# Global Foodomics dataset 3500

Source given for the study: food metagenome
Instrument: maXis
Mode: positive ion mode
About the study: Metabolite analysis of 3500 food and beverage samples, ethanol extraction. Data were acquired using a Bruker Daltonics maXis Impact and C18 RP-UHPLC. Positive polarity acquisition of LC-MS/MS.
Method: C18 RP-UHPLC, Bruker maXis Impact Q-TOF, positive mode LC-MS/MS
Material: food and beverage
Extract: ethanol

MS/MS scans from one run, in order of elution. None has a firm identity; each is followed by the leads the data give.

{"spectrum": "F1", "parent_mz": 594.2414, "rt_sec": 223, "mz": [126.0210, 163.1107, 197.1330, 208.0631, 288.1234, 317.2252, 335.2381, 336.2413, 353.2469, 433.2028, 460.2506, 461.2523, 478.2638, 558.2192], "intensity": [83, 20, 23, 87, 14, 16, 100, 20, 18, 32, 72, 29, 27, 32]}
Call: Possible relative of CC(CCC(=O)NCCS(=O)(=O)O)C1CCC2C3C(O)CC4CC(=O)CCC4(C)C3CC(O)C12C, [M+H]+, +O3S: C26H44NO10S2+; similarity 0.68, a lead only. Losses from the precursor: 2 H2O to 558.2192.

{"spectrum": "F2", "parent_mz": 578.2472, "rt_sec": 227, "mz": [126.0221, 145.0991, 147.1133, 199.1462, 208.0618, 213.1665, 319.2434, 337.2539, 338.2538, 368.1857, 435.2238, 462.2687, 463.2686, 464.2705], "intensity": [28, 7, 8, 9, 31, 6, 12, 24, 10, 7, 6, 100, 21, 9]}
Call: [M+H-H2O]+ of C26H45NO10S2; a weak lead is 3-Sulfocholyltaurine, CC(CCC(=O)NCCS(=O)(=O)O)C1CCC2C3C(O)CC4CC(OS(=O)(=O)O)CCC4(C)C3CC(O)C12C or something close to it. Class: Steroids and steroid derivatives.
Structure candidates, most likely first: 3-Sulfocholyltaurine, CC(CCC(=O)NCCS(=O)(=O)O)C1CCC2C3C(O)CC4CC(OS(=O)(=O)O)CCC4(C)C3CC(O)C12C as [M+H-H2O]+ (19%) | CC(CCC(=O)NCCS(=O)(=O)O)C1CCC2C3C(OS(=O)(=O)O)CC4CC(O)CCC4(C)C3CC(O)C12C as [M+H-H2O]+ (7%) | CC(CCC(=O)NCCS(=O)(=O)O)C1CCC2C3C(O)C=C4CC(OS(=O)(=O)O)CCC4(C)C3CCC12C as [M+H]+ (6%) | not listed (68%)
Peak formulas, by exact mass: 126.0221 = C2H8NO3S+ | 213.1665 = C13H25S+ | 338.2538 = C16H36NO6+ | 435.2238 = C21H39O5S2+

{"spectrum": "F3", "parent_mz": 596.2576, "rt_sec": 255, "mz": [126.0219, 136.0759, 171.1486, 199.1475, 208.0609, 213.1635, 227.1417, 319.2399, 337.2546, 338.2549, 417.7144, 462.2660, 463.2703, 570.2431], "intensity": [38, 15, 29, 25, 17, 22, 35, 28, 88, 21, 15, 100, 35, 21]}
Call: [M+H]+ of C26H45NO10S2; a weak lead is 3-Sulfocholyltaurine, CC(CCC(=O)NCCS(=O)(=O)O)C1CCC2C3C(O)CC4CC(OS(=O)(=O)O)CCC4(C)C3CC(O)C12C or something close to it. Class: Steroids and steroid derivatives.
Structure candidates for C26H45NO10S2 [M+H]+, most likely first: 3-Sulfocholyltaurine, CC(CCC(=O)NCCS(=O)(=O)O)C1CCC2C3C(O)CC4CC(OS(=O)(=O)O)CCC4(C)C3CC(O)C12C (40%) | CC(CCC(=O)NCCS(=O)(=O)O)C1CCC2C3C(OS(=O)(=O)O)CC4CC(O)CCC4(C)C3CC(O)C12C (13%) | CC(CCC(=O)NCCS(=O)(=O)O)C1CCC2C3C(OS(=O)(=O)O)C(O)C4CC(O)CCC4(C)C3CCC12C (6%) | not listed (41%)
Peak formulas, by exact mass: 126.0219 = C2H8NO3S+ | 136.0759 = C8H10NO+ | 199.1475 = C15H19+ | 208.0609 = C10H10NO4+ | 213.1635 = C16H21+ | 227.1417 = C16H19O+ | 319.2399 = C24H31+ | 337.2546 = C21H37OS+ | 338.2549 = C16H36NO6+ | 462.2660 = C22H40NO9+

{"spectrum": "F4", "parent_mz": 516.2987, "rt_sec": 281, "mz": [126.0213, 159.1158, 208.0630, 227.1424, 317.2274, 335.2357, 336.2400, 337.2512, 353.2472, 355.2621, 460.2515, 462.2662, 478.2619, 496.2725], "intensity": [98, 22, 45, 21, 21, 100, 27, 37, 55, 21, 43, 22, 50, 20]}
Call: Likely Taurocholic acid, CC(CCC(=O)NCCS(=O)(=O)O)C1CCC2C3C(O)CC4CC(O)CCC4(C)C3CC(O)C12C or a close isomer (C26H45NO7S, [M+H]+). Class: Steroids and steroid derivatives.
Structure candidates for C26H45NO7S [M+H]+, most likely first: Taurocholic acid, CC(CCC(=O)NCCS(=O)(=O)O)C1CCC2C3C(O)CC4CC(O)CCC4(C)C3CC(O)C12C (6%) | CC(CCC(=O)NCCS(=O)(=O)O)C1CCC2C3(O)CCC4CC(O)CCC4(C)C3CC(O)C12C (6%) | CC(CCC(=O)O)C1CCC2C3C(O)CC4CC(O)CC(S(=O)(=O)CCN)C4(C)C3CC(O)C12C (6%) | not listed (82%)
Peak formulas, by exact mass: 126.0213 = C2H8NO3S+ | 159.1158 = C12H15+ | 208.0630 = C7H14NO4S+ | 227.1424 = C16H19O+ | 335.2357 = C24H31O+ | 337.2512 = C24H33O+ | 353.2472 = C24H33O2+ | 355.2621 = C24H35O2+ | 462.2662 = C26H40NO4S+ loss of 3 H2O

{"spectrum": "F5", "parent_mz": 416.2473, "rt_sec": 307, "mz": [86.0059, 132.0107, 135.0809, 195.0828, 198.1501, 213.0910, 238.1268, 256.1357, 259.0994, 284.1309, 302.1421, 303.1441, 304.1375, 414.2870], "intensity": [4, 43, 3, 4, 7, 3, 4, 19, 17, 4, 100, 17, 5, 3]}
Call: Best ion formula, uncertain: C21H38NO5S+. This scan alone may not settle the call.
Peak formulas, by exact mass: 86.0059 = C3H4NS+ | 132.0107 = C4H6NO2S+ | 195.0828 = C11H15OS+ | 256.1357 = C13H22NO2S+ | 259.0994 = C12H19O4S+ | 284.1309 = C14H22NO3S+ | 302.1421 = C14H24NO4S+

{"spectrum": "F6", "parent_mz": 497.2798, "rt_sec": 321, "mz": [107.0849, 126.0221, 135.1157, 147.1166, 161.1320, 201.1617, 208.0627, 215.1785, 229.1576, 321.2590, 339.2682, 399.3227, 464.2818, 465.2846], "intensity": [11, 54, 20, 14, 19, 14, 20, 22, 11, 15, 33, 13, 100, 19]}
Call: Small ions: 161.1320 C12H17+, 147.1166 C11H15+, 107.0849 C8H11+.

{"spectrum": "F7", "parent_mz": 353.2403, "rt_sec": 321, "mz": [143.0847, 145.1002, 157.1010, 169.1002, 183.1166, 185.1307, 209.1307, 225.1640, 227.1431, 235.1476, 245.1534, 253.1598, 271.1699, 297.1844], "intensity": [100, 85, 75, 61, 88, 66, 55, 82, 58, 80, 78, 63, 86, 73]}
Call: Small ions: 145.1002 C11H13+, 143.0847 C11H11+.

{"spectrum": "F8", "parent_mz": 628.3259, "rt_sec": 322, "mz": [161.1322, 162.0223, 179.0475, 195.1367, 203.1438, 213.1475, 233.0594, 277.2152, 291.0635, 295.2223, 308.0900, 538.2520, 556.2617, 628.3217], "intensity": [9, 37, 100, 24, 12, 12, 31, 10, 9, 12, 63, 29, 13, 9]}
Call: Likely formula C30H49N3O9S ([M+H]+, ion C30H50N3O9S+). Class: Carboxylic acids and derivatives.
Structure candidates for C30H49N3O9S [M+H]+, most likely first: Leukotriene C3, CCCCCCCCC=CC=CC=CC(SCC(NC(=O)CCC(N)C(=O)O)C(=O)NCC(=O)O)C(O)CCCC(=O)O (23%) | not listed (77%)
Peak formulas, by exact mass: 161.1322 = C12H17+ | 162.0223 = C5H8NO3S+ | 195.1367 = C12H19O2+ | 203.1438 = C14H19O+ | 213.1475 = C12H21O3+ | 277.2152 = C18H29O2+ | 295.2223 = C13H31N2O5+ | 538.2520 = C30H38N2O5S+• | 556.2617 = C30H40N2O6S+• | 628.3217 = C30H50N3O9S+ (precursor)

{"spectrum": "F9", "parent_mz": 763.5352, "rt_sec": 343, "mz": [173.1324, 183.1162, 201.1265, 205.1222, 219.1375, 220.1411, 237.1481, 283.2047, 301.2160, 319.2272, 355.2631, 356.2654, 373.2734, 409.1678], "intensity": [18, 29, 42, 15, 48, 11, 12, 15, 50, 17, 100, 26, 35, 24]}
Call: Small ions: 173.1324 C13H17+.

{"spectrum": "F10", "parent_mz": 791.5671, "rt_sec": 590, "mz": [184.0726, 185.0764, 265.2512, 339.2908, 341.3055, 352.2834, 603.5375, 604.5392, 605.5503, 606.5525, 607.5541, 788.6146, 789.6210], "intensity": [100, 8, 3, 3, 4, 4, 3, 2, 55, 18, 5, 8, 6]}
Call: Best ion formula, uncertain: C45H80N2O7P+. This ion alone may not settle the call.
Peak formulas, by exact mass: 184.0726 = C5H15NO4P+
